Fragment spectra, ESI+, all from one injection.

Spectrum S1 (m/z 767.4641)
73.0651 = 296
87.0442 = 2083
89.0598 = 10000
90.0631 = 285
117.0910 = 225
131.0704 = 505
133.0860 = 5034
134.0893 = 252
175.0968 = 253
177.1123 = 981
Likely HO-PEG17-OH, OCCOCCOCCOCCOCCOCCOCCOCCOCCOCCOCCOCCOCCOCCOCCOCCOCCO (C34H70O18, [M+H]+). Likely class: Organooxygen compounds. tR 136 s.
Possible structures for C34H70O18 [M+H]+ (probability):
HO-PEG17-OH, OCCOCCOCCOCCOCCOCCOCCOCCOCCOCCOCCOCCOCCOCCOCCOCCOCCO: 0.80
none of these: 0.20

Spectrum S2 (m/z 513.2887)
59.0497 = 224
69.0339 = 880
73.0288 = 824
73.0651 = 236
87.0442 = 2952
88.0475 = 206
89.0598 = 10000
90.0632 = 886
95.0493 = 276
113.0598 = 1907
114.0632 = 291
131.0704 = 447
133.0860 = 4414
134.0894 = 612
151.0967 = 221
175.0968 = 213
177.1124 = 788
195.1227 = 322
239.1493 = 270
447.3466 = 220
Ion formula probably C23H45O12+. Likely class: Carboxylic acids and derivatives. tR 137 s.

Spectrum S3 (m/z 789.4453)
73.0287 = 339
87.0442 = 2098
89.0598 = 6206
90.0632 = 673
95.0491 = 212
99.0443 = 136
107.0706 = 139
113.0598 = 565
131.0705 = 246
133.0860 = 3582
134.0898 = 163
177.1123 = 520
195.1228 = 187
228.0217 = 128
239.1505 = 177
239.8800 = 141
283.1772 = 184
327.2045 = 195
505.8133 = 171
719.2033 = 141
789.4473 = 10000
Likely HO-PEG17-OH, OCCOCCOCCOCCOCCOCCOCCOCCOCCOCCOCCOCCOCCOCCOCCOCCOCCO (C34H70O18, [M+Na]+). Likely class: Organooxygen compounds. This ion alone may not settle the call. tR 138 s.

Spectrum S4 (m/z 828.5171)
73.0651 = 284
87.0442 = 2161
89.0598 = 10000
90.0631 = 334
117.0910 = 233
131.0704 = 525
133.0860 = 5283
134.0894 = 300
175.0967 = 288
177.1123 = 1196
Likely OCCOCCOCCOCCOCCOCCOCCOCCOCCOCCOCCOCCOCCOCCOCCOCCOCCOCCO (C36H74O19, [M+NH4]+). Likely class: Organooxygen compounds. tR 138 s.
Possible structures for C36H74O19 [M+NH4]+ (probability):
OCCOCCOCCOCCOCCOCCOCCOCCOCCOCCOCCOCCOCCOCCOCCOCCOCCOCCO: 0.70
none of these: 0.30

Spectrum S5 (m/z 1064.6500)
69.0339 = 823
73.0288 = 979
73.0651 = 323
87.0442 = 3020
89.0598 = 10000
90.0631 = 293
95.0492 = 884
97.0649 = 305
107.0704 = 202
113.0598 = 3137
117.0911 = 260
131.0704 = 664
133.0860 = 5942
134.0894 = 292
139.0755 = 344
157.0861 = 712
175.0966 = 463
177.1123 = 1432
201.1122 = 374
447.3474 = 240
Fragments with one fitting formula: 89.0598 C4H9O2+, 87.0442 C4H7O2+, 73.0288 C3H5O2+. Often a marker: 89.0598 (polyethylene glycol unit); isomers are possible. No confident formula. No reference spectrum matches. tR 138 s.

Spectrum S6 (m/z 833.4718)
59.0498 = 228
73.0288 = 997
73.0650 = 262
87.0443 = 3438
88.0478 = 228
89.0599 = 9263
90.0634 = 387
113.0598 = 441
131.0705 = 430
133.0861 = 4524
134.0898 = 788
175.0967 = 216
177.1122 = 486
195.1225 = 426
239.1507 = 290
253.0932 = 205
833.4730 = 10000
Ion formula probably C36H74NaO19+. Likely class: Organooxygen compounds. This ion alone may not settle the call. tR 139 s.

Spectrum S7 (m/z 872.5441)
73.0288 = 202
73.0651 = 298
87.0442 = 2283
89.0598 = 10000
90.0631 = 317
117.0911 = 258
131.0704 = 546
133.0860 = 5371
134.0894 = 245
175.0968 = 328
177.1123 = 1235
Likely OCCOCCOCCOCCOCCOCCOCCOCCOCCOCCOCCOCCOCCOCCOCCOCCOCCOCCOCCO (C38H78O20, [M+NH4]+). Likely class: Organooxygen compounds. tR 140 s.
Possible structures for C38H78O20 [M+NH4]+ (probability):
OCCOCCOCCOCCOCCOCCOCCOCCOCCOCCOCCOCCOCCOCCOCCOCCOCCOCCOCCO: 0.73
none of these: 0.27

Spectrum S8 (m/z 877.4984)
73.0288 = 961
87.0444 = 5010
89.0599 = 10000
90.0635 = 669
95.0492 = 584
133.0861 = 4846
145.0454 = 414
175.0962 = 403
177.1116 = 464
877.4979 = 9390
[M+Na]+ of C38H78O20; best candidate, uncertain: OCCOCCOCCOCCOCCOCCOCCOCCOCCOCCOCCOCCOCCOCCOCCOCCOCCOCCOCCO. Likely class: Organooxygen compounds. This ion alone may not settle the call. tR 140 s.

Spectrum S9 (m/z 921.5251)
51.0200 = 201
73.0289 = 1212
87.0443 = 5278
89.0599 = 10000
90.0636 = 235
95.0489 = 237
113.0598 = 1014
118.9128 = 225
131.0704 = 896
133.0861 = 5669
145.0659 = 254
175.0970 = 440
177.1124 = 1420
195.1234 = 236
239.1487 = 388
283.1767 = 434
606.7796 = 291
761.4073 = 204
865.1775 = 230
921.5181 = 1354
Likely OCCOCCOCCOCCOCCOCCOCCOCCOCCOCCOCCOCCOCCOCCOCCOCCOCCOCCOCCOCCO (C40H82O21, [M+Na]+). Likely class: Organooxygen compounds. This ion alone may not settle the call. tR 142 s.

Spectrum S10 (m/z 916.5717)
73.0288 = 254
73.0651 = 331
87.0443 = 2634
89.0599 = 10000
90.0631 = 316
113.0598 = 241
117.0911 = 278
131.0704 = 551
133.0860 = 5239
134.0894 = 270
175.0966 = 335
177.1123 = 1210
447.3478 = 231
Likely OCCOCCOCCOCCOCCOCCOCCOCCOCCOCCOCCOCCOCCOCCOCCOCCOCCOCCOCCOCCO (C40H82O21, [M+NH4]+). Likely class: Organooxygen compounds. tR 142 s.
Possible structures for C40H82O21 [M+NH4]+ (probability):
OCCOCCOCCOCCOCCOCCOCCOCCOCCOCCOCCOCCOCCOCCOCCOCCOCCOCCOCCOCCO: 0.77
none of these: 0.23

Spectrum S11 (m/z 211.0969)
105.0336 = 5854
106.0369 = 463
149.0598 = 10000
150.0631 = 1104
Tentatively 2-(2-Hydroxyethoxy)ethyl benzoate, O=C(OCCOCCO)c1ccccc1 or a related isomer (C11H14O4, [M+H]+). Likely class: Benzene and substituted derivatives. tR 147 s.
Possible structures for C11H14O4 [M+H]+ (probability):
2-(2-Hydroxyethoxy)ethyl benzoate, O=C(OCCOCCO)c1ccccc1: 0.44
none of these: 0.56

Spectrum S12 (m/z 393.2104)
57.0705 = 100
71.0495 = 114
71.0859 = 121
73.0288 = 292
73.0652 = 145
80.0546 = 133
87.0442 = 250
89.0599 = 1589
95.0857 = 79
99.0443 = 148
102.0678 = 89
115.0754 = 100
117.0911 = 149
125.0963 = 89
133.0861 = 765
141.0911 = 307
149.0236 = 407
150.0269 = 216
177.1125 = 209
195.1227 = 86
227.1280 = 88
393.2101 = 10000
Fragments with one fitting formula: 89.0599 C4H9O2+, 87.0442 C4H7O2+, 73.0288 C3H5O2+. Often a marker: 89.0599 (polyethylene glycol unit); isomers are possible. Tentative formulas, best first: C18H33O9+, score 0.22. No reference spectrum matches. tR 151 s.

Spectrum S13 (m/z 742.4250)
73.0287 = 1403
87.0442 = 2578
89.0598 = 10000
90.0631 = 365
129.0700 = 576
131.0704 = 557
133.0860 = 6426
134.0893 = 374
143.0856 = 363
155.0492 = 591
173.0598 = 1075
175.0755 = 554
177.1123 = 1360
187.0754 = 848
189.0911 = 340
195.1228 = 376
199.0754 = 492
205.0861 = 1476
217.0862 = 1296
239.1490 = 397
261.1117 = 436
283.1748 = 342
Fragments with one fitting formula: 89.0598 C4H9O2+, 87.0442 C4H7O2+, 73.0287 C3H5O2+. Often a marker: 89.0598 (polyethylene glycol unit); isomers are possible. No confident formula. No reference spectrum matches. tR 152 s.

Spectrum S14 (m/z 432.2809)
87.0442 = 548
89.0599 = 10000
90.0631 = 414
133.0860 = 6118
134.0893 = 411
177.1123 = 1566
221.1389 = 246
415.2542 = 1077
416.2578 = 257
Neutral losses: NH3 to 415.2542. Likely Nonaethylene glycol, OCCOCCOCCOCCOCCOCCOCCOCCOCCO (C18H38O10, [M+NH4]+). Likely class: Organooxygen compounds. tR 153 s.
Possible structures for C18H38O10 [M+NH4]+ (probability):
Nonaethylene glycol, OCCOCCOCCOCCOCCOCCOCCOCCOCCO: 0.88
none of these: 0.12

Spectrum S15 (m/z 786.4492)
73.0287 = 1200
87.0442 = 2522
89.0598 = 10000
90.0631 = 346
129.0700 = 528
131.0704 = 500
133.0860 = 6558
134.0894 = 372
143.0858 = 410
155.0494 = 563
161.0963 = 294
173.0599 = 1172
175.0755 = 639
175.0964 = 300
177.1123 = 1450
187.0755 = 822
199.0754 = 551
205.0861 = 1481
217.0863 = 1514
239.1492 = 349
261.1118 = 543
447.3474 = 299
Fragments with one fitting formula: 89.0598 C4H9O2+, 87.0442 C4H7O2+, 73.0287 C3H5O2+. Often a marker: 89.0598 (polyethylene glycol unit); isomers are possible. No confident formula. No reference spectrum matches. tR 154 s.

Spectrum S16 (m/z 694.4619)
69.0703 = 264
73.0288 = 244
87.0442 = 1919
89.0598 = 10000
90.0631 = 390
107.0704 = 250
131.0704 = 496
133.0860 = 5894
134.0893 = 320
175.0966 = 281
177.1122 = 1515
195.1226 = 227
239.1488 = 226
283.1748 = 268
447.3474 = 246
C31H68NO15+; most likely C31H64O15 as [M+NH4]+. No structure assigned. Likely class: Organooxygen compounds. tR 155 s.

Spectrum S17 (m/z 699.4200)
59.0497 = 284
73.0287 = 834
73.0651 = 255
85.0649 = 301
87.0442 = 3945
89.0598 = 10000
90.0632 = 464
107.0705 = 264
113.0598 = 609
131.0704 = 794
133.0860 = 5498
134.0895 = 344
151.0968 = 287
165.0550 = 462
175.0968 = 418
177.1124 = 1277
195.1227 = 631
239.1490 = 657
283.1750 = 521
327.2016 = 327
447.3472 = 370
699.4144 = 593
Fragments with one fitting formula: 89.0598 C4H9O2+, 87.0442 C4H7O2+, 73.0287 C3H5O2+. Often a marker: 89.0598 (polyethylene glycol unit); isomers are possible. No confident formula. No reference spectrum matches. tR 155 s.

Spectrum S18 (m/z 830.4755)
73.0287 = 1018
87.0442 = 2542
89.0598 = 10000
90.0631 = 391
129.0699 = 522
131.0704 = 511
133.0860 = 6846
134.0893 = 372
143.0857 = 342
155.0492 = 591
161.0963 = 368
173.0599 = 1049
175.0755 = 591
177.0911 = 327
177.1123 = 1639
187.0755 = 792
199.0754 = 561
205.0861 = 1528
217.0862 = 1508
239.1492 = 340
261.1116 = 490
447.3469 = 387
Fragments with one fitting formula: 89.0598 C4H9O2+, 87.0442 C4H7O2+, 73.0287 C3H5O2+. Often a marker: 89.0598 (polyethylene glycol unit); isomers are possible. No confident formula. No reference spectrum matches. tR 156 s.

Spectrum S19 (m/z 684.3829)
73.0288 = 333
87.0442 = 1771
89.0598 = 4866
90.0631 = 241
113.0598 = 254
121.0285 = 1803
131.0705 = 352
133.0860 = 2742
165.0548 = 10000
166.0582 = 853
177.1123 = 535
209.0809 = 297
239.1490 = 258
Fragments with one fitting formula: 89.0598 C4H9O2+, 87.0442 C4H7O2+. Often a marker: 89.0598 (polyethylene glycol unit); isomers are possible. No confident formula. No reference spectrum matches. tR 156 s.

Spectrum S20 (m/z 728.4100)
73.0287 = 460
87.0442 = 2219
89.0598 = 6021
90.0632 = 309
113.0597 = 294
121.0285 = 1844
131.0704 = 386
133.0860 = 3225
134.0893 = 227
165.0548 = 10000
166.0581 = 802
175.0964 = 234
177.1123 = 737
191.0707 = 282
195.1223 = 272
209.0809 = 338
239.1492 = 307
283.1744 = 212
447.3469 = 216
C33H62NO16+; most likely C33H58O16 as [M+NH4]+. No structure assigned. Likely class: Benzene and substituted derivatives. tR 157 s.

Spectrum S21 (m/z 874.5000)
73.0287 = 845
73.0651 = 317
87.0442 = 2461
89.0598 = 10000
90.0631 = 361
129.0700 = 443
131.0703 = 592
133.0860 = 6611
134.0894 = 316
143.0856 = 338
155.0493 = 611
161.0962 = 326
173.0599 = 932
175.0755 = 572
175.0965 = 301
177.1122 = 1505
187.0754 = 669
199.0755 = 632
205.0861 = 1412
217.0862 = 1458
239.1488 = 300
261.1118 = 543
Fragments with one fitting formula: 89.0598 C4H9O2+, 87.0442 C4H7O2+, 73.0287 C3H5O2+. Often a marker: 89.0598 (polyethylene glycol unit); isomers are possible. No confident formula. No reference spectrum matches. tR 157 s.

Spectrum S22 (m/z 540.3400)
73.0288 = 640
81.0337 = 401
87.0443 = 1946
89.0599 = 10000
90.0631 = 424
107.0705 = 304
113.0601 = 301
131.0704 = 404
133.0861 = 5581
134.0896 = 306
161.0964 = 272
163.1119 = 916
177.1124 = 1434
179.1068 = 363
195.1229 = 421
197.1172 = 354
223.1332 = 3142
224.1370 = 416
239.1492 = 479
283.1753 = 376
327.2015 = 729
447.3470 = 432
Fragments with one fitting formula: 89.0599 C4H9O2+, 87.0443 C4H7O2+, 73.0288 C3H5O2+. Often a marker: 89.0599 (polyethylene glycol unit); isomers are possible. Tentative formulas, best first: C25H50NO11+, score 0.15. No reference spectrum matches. tR 160 s.

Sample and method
Source: Homo sapiens
Acquired on: Q Exactive
Method: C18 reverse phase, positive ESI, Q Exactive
Material: feces
Extract: ethanol-water (9:1)
